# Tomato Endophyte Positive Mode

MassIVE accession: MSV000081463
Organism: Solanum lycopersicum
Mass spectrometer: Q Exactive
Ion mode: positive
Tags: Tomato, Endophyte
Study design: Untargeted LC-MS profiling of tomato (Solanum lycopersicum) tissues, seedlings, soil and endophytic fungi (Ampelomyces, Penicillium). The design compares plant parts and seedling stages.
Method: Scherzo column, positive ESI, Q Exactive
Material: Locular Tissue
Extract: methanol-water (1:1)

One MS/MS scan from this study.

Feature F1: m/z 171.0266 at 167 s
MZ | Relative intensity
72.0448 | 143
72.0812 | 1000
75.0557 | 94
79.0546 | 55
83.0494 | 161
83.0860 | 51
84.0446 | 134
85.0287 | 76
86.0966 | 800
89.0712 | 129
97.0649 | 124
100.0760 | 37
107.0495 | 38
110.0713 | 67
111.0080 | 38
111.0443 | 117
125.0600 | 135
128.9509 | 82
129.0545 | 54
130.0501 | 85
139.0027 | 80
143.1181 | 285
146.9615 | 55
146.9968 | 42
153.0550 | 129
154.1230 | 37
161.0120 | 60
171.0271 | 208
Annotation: Low-mass fragments fit 85.0287 C4H5O2+.
